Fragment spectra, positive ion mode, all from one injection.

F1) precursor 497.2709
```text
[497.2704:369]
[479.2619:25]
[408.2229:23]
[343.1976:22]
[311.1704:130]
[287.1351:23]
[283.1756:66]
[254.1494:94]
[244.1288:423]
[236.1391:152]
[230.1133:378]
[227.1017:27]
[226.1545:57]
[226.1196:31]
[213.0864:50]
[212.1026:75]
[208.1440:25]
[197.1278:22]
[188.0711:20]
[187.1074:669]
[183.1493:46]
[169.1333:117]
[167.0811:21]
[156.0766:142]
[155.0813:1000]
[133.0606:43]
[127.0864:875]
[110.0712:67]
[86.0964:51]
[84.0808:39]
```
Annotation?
Likely CC(NC(=O)C1CCCN1C(=O)CNC(=O)C(NC(=O)C1CCCN1C(=O)CN)C(C)C)C(=O)O or a close isomer (C22H36N6O7, [M+H]+). Likely class: Polypeptides. RT = 1.1 min.
Chance of each structure for C22H36N6O7 [M+H]+: CC(NC(=O)C1CCCN1C(=O)CNC(=O)C(NC(=O)C1CCCN1C(=O)CN)C(C)C)C(=O)O 74% | not listed 26%
Peak assignments: m/z 86.0964 C5H12N+ | m/z 110.0712 C5H8N3+ | m/z 127.0864 C6H11N2O+ | m/z 133.0606 C4H9N2O3+ | m/z 155.0813 C7H11N2O2+ | m/z 156.0766 C6H10N3O2+ | m/z 169.1333 C9H17N2O+ | m/z 183.1493 C10H19N2O+ | m/z 187.1074 C8H15N2O3+ | m/z 212.1026 C9H14N3O3+ | m/z 226.1545 C11H20N3O2+ | m/z 230.1133 C9H16N3O4+ | m/z 236.1391 C12H18N3O2+ | m/z 244.1288 C10H18N3O4+ | m/z 254.1494 C12H20N3O3+ | m/z 311.1704 C14H23N4O4+ | m/z 497.2704 C22H37N6O7+ (precursor)

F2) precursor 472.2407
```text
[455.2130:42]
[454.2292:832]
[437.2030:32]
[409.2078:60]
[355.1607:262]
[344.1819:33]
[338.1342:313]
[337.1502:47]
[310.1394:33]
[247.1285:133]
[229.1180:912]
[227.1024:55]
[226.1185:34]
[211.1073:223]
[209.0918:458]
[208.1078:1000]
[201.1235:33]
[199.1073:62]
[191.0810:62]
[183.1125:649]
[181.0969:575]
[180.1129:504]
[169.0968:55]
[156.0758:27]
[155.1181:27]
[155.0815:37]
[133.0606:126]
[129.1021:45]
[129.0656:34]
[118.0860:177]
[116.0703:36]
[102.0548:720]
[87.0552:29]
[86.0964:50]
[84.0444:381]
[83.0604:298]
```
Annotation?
Likely formula C20H33N5O8 ([M+H]+, ion C20H34N5O8+). RT = 1.1 min.
Chance of each structure for C20H33N5O8 [M+H]+: CC(C)C(NC(=O)C(CCC(=O)O)NC(=O)C1CCCN1C(=O)C(N)CCC(N)=O)C(=O)O (in silico) 13% | CC(C)C(NC(=O)C(CCC(=O)O)NC(=O)C(CCC(N)=O)NC(=O)C1CCCN1)C(=O)O (in silico) 3% | not listed 84%
Peak assignments: m/z 83.0604 C4H7N2+ | m/z 84.0444 C4H6NO+ | m/z 86.0964 C5H12N+ | m/z 102.0548 C4H8NO2+ | m/z 118.0860 C5H12NO2+ | m/z 129.1021 C6H13N2O+ | m/z 133.0606 C4H9N2O3+ | m/z 169.0968 C8H13N2O2+ | m/z 180.1129 C9H14N3O+ | m/z 181.0969 C9H13N2O2+ | m/z 183.1125 C9H15N2O2+ | m/z 191.0810 C10H11N2O2+ | m/z 199.1073 C9H15N2O3+ | m/z 208.1078 C10H14N3O2+ | m/z 209.0918 C10H13N2O3+ | m/z 211.1073 C10H15N2O3+ | m/z 227.1024 C10H15N2O4+ | m/z 229.1180 C10H17N2O4+ | m/z 247.1285 C10H19N2O5+ | m/z 337.1502 C15H21N4O5+ | m/z 338.1342 C15H20N3O6+ | m/z 355.1607 C15H23N4O6+ | m/z 409.2078 C19H29N4O6+ loss of CH5NO2 | m/z 454.2292 C20H32N5O7+ loss of H2O | m/z 455.2130 C20H31N4O8+ loss of NH3

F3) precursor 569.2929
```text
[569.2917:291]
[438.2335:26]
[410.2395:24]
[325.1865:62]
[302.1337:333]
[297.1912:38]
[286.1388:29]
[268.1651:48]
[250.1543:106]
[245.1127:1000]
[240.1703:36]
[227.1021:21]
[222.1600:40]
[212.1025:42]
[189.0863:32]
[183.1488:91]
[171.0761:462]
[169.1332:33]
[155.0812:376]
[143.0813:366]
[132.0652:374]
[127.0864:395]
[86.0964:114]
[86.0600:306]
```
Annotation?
Tentative composition C25H41N6O9+. RT = 1.1 min.
Chance of each structure for C25H40N6O9 [M+H]+: CC(C)CC(NC(=O)C1CCCN1C(=O)CN)C(=O)NCC(=O)N1CC(O)CC1C(=O)N1CC(O)CC1C(=O)O (in silico) 14% | not listed 86%
Peak assignments: m/z 86.0600 C4H8NO+ | m/z 86.0964 C5H12N+ | m/z 127.0864 C6H11N2O+ | m/z 132.0652 C5H10NO3+ | m/z 143.0813 C6H11N2O2+ | m/z 155.0812 C7H11N2O2+ | m/z 171.0761 C7H11N2O3+ | m/z 183.1488 C10H19N2O+ | m/z 212.1025 C9H14N3O3+ | m/z 222.1600 C12H20N3O+ | m/z 250.1543 C13H20N3O2+ | m/z 268.1651 C13H22N3O3+ | m/z 302.1337 C12H20N3O6+ | m/z 569.2917 C25H41N6O9+ (precursor)

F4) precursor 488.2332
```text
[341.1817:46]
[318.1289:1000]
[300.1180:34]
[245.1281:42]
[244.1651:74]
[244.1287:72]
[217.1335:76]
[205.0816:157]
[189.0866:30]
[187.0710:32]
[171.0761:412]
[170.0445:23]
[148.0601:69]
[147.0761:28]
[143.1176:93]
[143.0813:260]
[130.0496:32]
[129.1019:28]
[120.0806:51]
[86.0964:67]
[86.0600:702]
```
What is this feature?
Tentatively CC(C)CC(NC(=O)CN)C(=O)N1CC(O)CC1C(=O)NCC(=O)NC(CCC(=O)O)C(=O)O or a related isomer (C20H33N5O9, [M+H]+). RT = 1.1 min.
Chance of each structure for C20H33N5O9 [M+H]+: CC(C)CC(NC(=O)CN)C(=O)N1CC(O)CC1C(=O)NCC(=O)NC(CCC(=O)O)C(=O)O 41% | CCC(C)C(NC(=O)CN)C(=O)N1CC(O)CC1C(=O)NCC(=O)NC(CCC(=O)O)C(=O)O (in silico) 4% | not listed 55%
Peak assignments: m/z 86.0600 C4H8NO+ | m/z 86.0964 C5H12N+ | m/z 120.0806 C8H10N+ | m/z 143.0813 C6H11N2O2+ | m/z 143.1176 C7H15N2O+ | m/z 148.0601 C5H10NO4+ | m/z 171.0761 C7H11N2O3+ | m/z 205.0816 C7H13N2O5+ | m/z 217.1335 C13H17N2O+ | m/z 244.1287 C10H18N3O4+ | m/z 244.1651 C11H22N3O3+ | m/z 245.1281 C14H17N2O2+ | m/z 318.1289 C12H20N3O7+

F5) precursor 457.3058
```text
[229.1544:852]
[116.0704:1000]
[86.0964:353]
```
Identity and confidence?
Likely formula C11H20N2O3 ([2M+H]+, ion C22H41N4O6+). This ion alone may not settle the call. RT = 1.1 min.
Peak assignments: m/z 86.0964 C5H12N+ | m/z 116.0704 C5H10NO2+ | m/z 229.1544 C11H21N2O3+

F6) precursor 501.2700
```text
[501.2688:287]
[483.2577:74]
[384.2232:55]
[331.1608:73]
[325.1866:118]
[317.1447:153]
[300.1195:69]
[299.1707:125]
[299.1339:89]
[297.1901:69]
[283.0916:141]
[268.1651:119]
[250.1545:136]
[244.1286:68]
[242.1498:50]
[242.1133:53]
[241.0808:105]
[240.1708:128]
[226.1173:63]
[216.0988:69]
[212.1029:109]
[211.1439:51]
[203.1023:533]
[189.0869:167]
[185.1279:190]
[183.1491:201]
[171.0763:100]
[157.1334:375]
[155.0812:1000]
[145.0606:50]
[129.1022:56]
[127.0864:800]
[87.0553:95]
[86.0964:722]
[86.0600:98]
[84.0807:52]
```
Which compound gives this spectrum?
Low-mass fragments fit 87.0553 C3H7N2O+, 86.0964 C5H12N+, 86.0600 C4H8NO+, 84.0807 C5H10N+. Commonly read as 86.0964 (leucine or isoleucine immonium), though other structures fit. Formula candidates: C26H37N4O6+ (score 0.17, explains 100%). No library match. RT = 1.1 min

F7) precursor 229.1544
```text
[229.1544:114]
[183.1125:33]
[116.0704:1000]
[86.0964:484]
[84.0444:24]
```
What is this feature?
Tentatively H-Ile-Pro-OH, CCC(C)C(N)C(=O)N1CCCC1C(=O)O or a related isomer (C11H20N2O3, [M+H]+). Likely class: Carboxylic acids and derivatives. RT = 1.1 min.
Chance of each structure for C11H20N2O3 [M+H]+: H-Ile-Pro-OH, CCC(C)C(N)C(=O)N1CCCC1C(=O)O 18% | Leucylproline, CC(C)CC(N)C(=O)N1CCCC1C(=O)O 14% | not listed 68%
Peak assignments: m/z 86.0964 C5H12N+ | m/z 116.0704 C5H10NO2+ | m/z 229.1544 C11H21N2O3+ (precursor)

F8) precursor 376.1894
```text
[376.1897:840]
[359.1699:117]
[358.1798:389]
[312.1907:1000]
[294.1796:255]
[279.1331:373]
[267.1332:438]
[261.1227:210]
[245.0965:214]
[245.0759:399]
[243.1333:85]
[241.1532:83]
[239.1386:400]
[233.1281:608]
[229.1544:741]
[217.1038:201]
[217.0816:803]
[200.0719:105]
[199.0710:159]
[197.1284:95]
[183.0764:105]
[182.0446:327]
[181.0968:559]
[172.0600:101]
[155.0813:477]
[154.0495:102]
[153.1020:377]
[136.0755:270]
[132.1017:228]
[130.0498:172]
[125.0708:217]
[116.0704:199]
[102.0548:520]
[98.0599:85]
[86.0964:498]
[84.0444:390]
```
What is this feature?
Tentative composition C16H30N3O5S+. RT = 1.1 min.
Peak assignments: m/z 84.0444 C4H6NO+ | m/z 86.0964 C5H12N+ | m/z 98.0599 C5H8NO+ | m/z 102.0548 C4H8NO2+ | m/z 116.0704 C5H10NO2+ | m/z 125.0708 C6H9N2O+ | m/z 130.0498 C5H8NO3+ | m/z 132.1017 C6H14NO2+ | m/z 136.0755 C8H10NO+ | m/z 153.1020 C8H13N2O+ | m/z 154.0495 C7H8NO3+ | m/z 155.0813 C7H11N2O2+ | m/z 172.0600 C7H10NO4+ | m/z 181.0968 C9H13N2O2+ | m/z 182.0446 C8H8NO4+ | m/z 183.0764 C8H11N2O3+ | m/z 197.1284 C10H17N2O2+ | m/z 199.0710 C8H11N2O4+ | m/z 200.0719 C12H10NO2+ | m/z 217.0816 C8H13N2O5+ | m/z 217.1038 C14H17S+ | m/z 229.1544 C11H21N2O3+ | m/z 233.1281 C13H17N2O2+ | m/z 239.1386 C12H19N2O3+ | m/z 241.1532 C12H21N2O3+ | m/z 243.1333 C11H19N2O4+ | m/z 245.0759 C13H13N2OS+ | m/z 245.0965 C10H17N2O3S+ | m/z 261.1227 C14H17N2O3+ | m/z 267.1332 C13H19N2O4+ | m/z 279.1331 C14H19N2O4+ loss of C2H11NOS | m/z 294.1796 C15H24N3O3+ loss of CH6O2S | m/z 312.1907 C15H26N3O4+ loss of CH4OS | m/z 358.1798 C16H28N3O4S+ loss of H2O | m/z 376.1897 C16H30N3O5S+ (precursor)

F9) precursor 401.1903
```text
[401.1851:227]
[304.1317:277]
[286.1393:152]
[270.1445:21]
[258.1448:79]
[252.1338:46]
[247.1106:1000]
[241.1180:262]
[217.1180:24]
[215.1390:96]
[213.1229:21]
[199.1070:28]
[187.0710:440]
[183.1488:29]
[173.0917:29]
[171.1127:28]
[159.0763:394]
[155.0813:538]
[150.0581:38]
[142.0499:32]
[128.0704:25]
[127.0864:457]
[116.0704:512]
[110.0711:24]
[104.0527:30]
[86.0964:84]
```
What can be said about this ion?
Low-mass fragments fit 116.0704 C5H10NO2+, 86.0964 C5H12N+. No confident formula. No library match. RT = 1.1 min

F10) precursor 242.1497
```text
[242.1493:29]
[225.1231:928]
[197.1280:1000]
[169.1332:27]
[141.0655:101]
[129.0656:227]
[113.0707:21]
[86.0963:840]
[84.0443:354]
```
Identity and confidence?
Tentatively CC(C)CC1NC(=O)C(CCC(N)=O)NC1=O or a related isomer (C11H19N3O3, [M+H]+). Likely class: Carboxylic acids and derivatives. RT = 1.1 min.
Chance of each structure for C11H19N3O3 [M+H]+: CC(C)CC1NC(=O)C(CCC(N)=O)NC1=O 64% | 3-(5-butan-2-yl-3,6-dioxopiperazin-2-yl)propanamide, CCC(C)C1NC(=O)C(CCC(N)=O)NC1=O (in silico) 3% | not listed 33%
Peak assignments: m/z 84.0443 C4H6NO+ | m/z 86.0963 C5H12N+ | m/z 129.0656 C5H9N2O2+ | m/z 141.0655 C6H9N2O2+ | m/z 197.1280 C10H17N2O2+ loss of CH3NO | m/z 225.1231 C11H17N2O3+ loss of NH3 | m/z 242.1493 C11H20N3O3+ (precursor)

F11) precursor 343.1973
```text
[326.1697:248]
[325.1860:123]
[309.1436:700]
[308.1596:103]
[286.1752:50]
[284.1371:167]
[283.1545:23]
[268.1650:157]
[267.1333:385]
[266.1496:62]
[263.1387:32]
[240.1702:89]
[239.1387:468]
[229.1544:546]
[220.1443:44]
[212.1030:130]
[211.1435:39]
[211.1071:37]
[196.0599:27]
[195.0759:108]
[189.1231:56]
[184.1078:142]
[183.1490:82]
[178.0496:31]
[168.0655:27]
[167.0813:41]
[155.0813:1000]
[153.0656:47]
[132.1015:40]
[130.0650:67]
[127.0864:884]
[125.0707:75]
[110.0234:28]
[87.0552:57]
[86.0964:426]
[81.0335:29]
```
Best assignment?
Tentative composition C15H27N4O5+. A better scan would help confirm this. RT = 1.1 min.
Peak assignments: m/z 86.0964 C5H12N+ | m/z 87.0552 C3H7N2O+ | m/z 125.0707 C6H9N2O+ | m/z 127.0864 C6H11N2O+ | m/z 130.0650 C9H8N+ | m/z 132.1015 C6H14NO2+ | m/z 153.0656 C7H9N2O2+ | m/z 155.0813 C7H11N2O2+ | m/z 167.0813 C8H11N2O2+ | m/z 183.1490 C10H19N2O+ | m/z 184.1078 C8H14N3O2+ | m/z 189.1231 C8H17N2O3+ | m/z 195.0759 C9H11N2O3+ | m/z 212.1030 C9H14N3O3+ | m/z 220.1443 C12H18N3O+ | m/z 229.1544 C11H21N2O3+ | m/z 239.1387 C12H19N2O3+ | m/z 240.1702 C12H22N3O2+ | m/z 266.1496 C13H20N3O3+ loss of C2H7NO2 | m/z 267.1333 C13H19N2O4+ loss of C2H8N2O | m/z 268.1650 C13H22N3O3+ loss of C2H5NO2 | m/z 286.1752 C13H24N3O4+ loss of C2H3NO | m/z 308.1596 C15H22N3O4+ loss of H2O + NH3 | m/z 325.1860 C15H25N4O4+ loss of H2O | m/z 326.1697 C15H24N3O5+ loss of NH3

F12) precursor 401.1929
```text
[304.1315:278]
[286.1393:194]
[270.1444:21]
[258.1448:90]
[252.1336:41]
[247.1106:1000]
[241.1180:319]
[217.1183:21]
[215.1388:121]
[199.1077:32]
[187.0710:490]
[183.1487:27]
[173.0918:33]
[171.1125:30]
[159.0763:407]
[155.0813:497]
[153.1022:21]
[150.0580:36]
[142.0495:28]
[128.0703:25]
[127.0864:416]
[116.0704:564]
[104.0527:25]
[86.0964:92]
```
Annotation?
Low-mass fragments fit 116.0704 C5H10NO2+, 86.0964 C5H12N+. No confident formula. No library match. RT = 1.2 min

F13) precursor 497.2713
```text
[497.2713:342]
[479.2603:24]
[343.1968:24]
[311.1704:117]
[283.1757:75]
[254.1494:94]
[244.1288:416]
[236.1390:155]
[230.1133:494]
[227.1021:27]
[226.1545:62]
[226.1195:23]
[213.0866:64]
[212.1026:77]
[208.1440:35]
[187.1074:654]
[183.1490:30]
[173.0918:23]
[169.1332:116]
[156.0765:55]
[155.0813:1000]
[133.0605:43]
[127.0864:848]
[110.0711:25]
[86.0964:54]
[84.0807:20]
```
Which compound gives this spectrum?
Likely CC(NC(=O)C1CCCN1C(=O)CNC(=O)C(NC(=O)C1CCCN1C(=O)CN)C(C)C)C(=O)O or a close isomer (C22H36N6O7, [M+H]+). Likely class: Polypeptides. RT = 1.2 min.
Chance of each structure for C22H36N6O7 [M+H]+: CC(NC(=O)C1CCCN1C(=O)CNC(=O)C(NC(=O)C1CCCN1C(=O)CN)C(C)C)C(=O)O 75% | not listed 25%
Peak assignments: m/z 86.0964 C5H12N+ | m/z 127.0864 C6H11N2O+ | m/z 133.0605 C4H9N2O3+ | m/z 155.0813 C7H11N2O2+ | m/z 156.0765 C6H10N3O2+ | m/z 169.1332 C9H17N2O+ | m/z 187.1074 C8H15N2O3+ | m/z 212.1026 C9H14N3O3+ | m/z 226.1545 C11H20N3O2+ | m/z 230.1133 C9H16N3O4+ | m/z 236.1390 C12H18N3O2+ | m/z 244.1288 C10H18N3O4+ | m/z 254.1494 C12H20N3O3+ | m/z 311.1704 C14H23N4O4+ | m/z 497.2713 C22H37N6O7+ (precursor)

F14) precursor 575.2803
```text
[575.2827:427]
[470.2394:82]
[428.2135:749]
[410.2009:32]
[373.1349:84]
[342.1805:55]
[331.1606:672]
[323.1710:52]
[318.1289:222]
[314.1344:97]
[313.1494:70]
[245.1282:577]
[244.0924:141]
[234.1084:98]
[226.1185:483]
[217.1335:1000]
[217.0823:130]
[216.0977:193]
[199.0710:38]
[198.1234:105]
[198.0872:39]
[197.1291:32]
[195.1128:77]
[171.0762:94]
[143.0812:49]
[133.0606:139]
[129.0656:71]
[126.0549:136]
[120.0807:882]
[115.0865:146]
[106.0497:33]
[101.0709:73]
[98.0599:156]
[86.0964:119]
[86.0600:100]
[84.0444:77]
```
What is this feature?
Likely NC(=O)CCC(NC(=O)C1CCCN1C(=O)C1CCCN1C(=O)C(N)Cc1ccccc1)C(=O)NC(CO)C(=O)O or a close isomer (C27H38N6O8, [M+H]+). Likely class: Polypeptides. RT = 1.2 min.
Chance of each structure for C27H38N6O8 [M+H]+: NC(=O)CCC(NC(=O)C1CCCN1C(=O)C1CCCN1C(=O)C(N)Cc1ccccc1)C(=O)NC(CO)C(=O)O 79% | not listed 21%
Peak assignments: m/z 84.0444 C4H6NO+ | m/z 86.0600 C4H8NO+ | m/z 86.0964 C5H12N+ | m/z 98.0599 C5H8NO+ | m/z 101.0709 C4H9N2O+ | m/z 115.0865 C5H11N2O+ | m/z 120.0807 C8H10N+ | m/z 126.0549 C6H8NO2+ | m/z 129.0656 C5H9N2O2+ | m/z 133.0606 C4H9N2O3+ | m/z 143.0812 C6H11N2O2+ | m/z 171.0762 C7H11N2O3+ | m/z 195.1128 C10H15N2O2+ | m/z 198.1234 C9H16N3O2+ | m/z 216.0977 C8H14N3O4+ | m/z 217.1335 C13H17N2O+ | m/z 226.1185 C10H16N3O3+ | m/z 234.1084 C8H16N3O5+ | m/z 244.0924 C9H14N3O5+ | m/z 245.1282 C14H17N2O2+ | m/z 313.1494 C13H21N4O5+ | m/z 314.1344 C13H20N3O6+ | m/z 318.1289 C12H20N3O7+ | m/z 331.1606 C13H23N4O6+ | m/z 342.1805 C19H24N3O3+ | m/z 373.1349 C14H21N4O8+ | m/z 428.2135 C18H30N5O7+ | m/z 470.2394 C24H32N5O5+ | m/z 575.2827 C27H39N6O8+ (precursor)

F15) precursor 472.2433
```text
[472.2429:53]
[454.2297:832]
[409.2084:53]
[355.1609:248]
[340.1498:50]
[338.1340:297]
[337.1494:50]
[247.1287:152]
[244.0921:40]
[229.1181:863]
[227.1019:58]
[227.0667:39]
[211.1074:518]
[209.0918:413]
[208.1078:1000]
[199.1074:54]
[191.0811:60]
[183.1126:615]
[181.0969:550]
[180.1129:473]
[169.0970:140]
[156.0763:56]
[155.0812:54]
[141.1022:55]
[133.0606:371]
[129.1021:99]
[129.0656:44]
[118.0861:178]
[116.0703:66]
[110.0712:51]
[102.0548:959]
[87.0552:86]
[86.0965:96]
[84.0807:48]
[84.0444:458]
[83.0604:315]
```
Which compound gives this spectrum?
Tentative composition C20H34N5O8+. A better scan would help confirm this. RT = 1.2 min.
Peak assignments: m/z 83.0604 C4H7N2+ | m/z 84.0444 C4H6NO+ | m/z 84.0807 C5H10N+ | m/z 86.0965 C5H12N+ | m/z 87.0552 C3H7N2O+ | m/z 102.0548 C4H8NO2+ | m/z 110.0712 C5H8N3+ | m/z 116.0703 C5H10NO2+ | m/z 118.0861 C5H12NO2+ | m/z 129.0656 C5H9N2O2+ | m/z 129.1021 C6H13N2O+ | m/z 133.0606 C4H9N2O3+ | m/z 141.1022 C7H13N2O+ | m/z 155.0812 C7H11N2O2+ | m/z 156.0763 C6H10N3O2+ | m/z 169.0970 C8H13N2O2+ | m/z 180.1129 C9H14N3O+ | m/z 181.0969 C9H13N2O2+ | m/z 183.1126 C9H15N2O2+ | m/z 191.0811 C10H11N2O2+ | m/z 199.1074 C9H15N2O3+ | m/z 208.1078 C10H14N3O2+ | m/z 209.0918 C10H13N2O3+ | m/z 211.1074 C10H15N2O3+ | m/z 227.1019 C10H15N2O4+ | m/z 229.1181 C10H17N2O4+ | m/z 244.0921 C9H14N3O5+ | m/z 247.1287 C10H19N2O5+ | m/z 337.1494 C15H21N4O5+ | m/z 338.1340 C15H20N3O6+ | m/z 340.1498 C15H22N3O6+ | m/z 355.1609 C15H23N4O6+ | m/z 409.2084 C19H29N4O6+ loss of CH5NO2 | m/z 454.2297 C20H32N5O7+ loss of H2O | m/z 472.2429 C20H34N5O8+ (precursor)

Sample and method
Species: Pseudomonas
Mass spectrometer: Q Exactive
Study design: Bioactivity-guided fractionation of a crude Pseudomonas extract. The extract was separated by solid-phase extraction steps and numbered fractions, which were analysed by LC-MS/MS.
Data set: Fractions Pseudomonas
